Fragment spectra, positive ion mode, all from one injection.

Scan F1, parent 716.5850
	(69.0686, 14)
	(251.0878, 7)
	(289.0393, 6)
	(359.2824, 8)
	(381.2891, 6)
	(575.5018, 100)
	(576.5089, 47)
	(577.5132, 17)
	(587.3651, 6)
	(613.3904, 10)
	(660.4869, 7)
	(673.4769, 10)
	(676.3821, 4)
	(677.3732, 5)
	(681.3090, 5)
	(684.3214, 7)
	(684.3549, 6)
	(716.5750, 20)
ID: Tentative composition C44H78NO6+. This scan alone may not settle the call. RT 7.3 min.

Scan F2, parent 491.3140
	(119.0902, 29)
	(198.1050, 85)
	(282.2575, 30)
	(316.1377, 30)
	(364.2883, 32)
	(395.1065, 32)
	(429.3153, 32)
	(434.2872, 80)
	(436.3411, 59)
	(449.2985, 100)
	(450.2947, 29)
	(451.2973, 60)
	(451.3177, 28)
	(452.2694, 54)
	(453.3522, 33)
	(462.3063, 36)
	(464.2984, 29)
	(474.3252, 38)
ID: Tentative composition C30H44NaO4+. This scan alone may not settle the call. RT 7.3 min.

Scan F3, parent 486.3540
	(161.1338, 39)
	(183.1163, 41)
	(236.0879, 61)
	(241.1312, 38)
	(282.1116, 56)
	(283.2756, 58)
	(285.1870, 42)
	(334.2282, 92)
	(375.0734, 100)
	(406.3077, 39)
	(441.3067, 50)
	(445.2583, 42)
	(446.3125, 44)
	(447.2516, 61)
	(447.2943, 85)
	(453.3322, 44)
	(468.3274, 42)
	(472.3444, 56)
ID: Mass differences fit C8H13NO5 to 283.2756. RT 7.3 min.

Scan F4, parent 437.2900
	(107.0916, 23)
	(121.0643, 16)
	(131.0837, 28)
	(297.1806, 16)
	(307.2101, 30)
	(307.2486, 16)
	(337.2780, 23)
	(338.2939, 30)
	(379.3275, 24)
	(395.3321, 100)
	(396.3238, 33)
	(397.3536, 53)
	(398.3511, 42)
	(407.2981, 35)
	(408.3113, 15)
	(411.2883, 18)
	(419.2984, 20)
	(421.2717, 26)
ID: Tentative composition C25H41O6+. Much of the strong signal is not assigned to this ion. RT 7.4 min.

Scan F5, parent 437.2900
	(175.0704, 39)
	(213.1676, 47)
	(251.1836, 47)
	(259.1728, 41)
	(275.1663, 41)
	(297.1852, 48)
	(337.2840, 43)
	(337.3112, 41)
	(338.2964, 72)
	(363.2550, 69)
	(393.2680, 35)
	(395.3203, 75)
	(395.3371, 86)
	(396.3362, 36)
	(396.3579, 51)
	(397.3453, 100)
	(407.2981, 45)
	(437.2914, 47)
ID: No annotation. RT 7.4 min.

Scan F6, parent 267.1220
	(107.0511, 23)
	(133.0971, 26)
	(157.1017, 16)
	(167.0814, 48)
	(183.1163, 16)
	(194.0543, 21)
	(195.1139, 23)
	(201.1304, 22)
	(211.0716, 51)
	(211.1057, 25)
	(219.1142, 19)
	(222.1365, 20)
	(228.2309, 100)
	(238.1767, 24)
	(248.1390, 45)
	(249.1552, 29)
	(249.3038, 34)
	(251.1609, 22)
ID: Fragments with one fitting formula: 157.1017 C12H13+, 133.0971 C5H13N2O2+. RT 7.5 min.

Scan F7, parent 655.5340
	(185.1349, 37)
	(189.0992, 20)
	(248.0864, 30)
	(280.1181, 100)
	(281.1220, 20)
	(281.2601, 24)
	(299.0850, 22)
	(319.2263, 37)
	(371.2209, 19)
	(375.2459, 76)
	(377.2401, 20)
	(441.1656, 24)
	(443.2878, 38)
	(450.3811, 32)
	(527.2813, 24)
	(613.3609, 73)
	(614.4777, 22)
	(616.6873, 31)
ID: Likely inorganic or metal-containing ion. This scan alone may not settle the call. RT 7.5 min.

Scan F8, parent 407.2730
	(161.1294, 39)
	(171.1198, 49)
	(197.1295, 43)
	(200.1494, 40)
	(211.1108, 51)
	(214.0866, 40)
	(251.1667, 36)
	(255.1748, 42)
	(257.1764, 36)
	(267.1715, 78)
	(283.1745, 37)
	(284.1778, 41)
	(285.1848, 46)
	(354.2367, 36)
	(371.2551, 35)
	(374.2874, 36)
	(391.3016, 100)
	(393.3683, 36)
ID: Unassigned. RT 7.5 min.

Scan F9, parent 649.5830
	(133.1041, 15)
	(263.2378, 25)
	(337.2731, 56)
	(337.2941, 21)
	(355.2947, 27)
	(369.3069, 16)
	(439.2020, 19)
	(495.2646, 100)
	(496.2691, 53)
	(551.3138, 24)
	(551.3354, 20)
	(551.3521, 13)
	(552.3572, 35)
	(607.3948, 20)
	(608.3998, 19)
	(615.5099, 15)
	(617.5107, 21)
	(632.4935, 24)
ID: Unknown. RT 7.5 min.

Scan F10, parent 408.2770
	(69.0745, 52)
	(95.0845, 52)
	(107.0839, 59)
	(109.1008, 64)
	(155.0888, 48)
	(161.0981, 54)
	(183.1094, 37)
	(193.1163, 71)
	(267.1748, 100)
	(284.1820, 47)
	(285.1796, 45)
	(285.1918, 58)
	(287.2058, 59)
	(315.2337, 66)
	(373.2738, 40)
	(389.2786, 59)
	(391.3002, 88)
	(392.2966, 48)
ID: Fragments with one fitting formula: 109.1008 C8H13+. RT 7.5 min.

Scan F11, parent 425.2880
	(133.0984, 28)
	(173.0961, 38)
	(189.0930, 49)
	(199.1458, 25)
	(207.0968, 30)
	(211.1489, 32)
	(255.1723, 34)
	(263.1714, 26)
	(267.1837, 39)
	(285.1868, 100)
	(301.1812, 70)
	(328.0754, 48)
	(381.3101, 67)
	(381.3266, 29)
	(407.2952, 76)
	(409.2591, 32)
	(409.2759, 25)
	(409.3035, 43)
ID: No confident match or formula. RT 7.5 min.

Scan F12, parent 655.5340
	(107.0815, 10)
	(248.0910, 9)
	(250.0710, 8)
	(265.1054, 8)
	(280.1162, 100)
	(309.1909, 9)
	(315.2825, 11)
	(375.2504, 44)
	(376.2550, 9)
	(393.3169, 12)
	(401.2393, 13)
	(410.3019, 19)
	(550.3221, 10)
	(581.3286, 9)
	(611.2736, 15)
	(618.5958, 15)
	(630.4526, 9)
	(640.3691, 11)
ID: Likely inorganic or metal-containing ion. This scan alone may not settle the call. RT 7.5 min.

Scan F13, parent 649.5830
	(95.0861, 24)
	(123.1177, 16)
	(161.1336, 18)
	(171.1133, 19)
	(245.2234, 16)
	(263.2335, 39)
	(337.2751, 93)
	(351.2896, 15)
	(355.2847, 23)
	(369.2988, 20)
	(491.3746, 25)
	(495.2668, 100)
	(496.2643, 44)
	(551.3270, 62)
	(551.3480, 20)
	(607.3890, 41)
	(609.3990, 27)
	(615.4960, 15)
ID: Fragments with one fitting formula: 171.1133 C8H15N2O2+, 123.1177 C9H15+, 95.0861 C7H11+. RT 7.5 min.

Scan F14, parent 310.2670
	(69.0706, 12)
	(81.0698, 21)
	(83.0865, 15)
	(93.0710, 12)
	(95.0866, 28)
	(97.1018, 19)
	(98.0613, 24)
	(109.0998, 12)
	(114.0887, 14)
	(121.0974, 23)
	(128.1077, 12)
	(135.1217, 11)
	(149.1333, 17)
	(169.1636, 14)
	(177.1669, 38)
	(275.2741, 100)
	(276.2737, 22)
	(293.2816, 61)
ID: Fragments with one fitting formula: 97.1018 C7H13+, 83.0865 C6H11+, 81.0698 C6H9+, 69.0706 C5H9+. RT 7.5 min.

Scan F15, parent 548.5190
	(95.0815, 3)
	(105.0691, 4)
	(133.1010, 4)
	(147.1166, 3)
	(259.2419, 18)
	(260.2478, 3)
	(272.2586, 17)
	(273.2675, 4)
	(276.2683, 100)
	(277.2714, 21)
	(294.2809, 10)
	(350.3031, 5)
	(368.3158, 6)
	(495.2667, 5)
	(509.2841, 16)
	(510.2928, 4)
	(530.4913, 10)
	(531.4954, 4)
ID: Tentative formulas, best first: C39H66N+ (score 0.21, explains 37%). RT 7.6 min.

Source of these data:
Organism or sample type: Lecanicillium psalliotae
MS platform: Xevo TQ MS
Medium: brown rice
Strain: H35
Project: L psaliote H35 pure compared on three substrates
Tags: Hyperparasite fungi
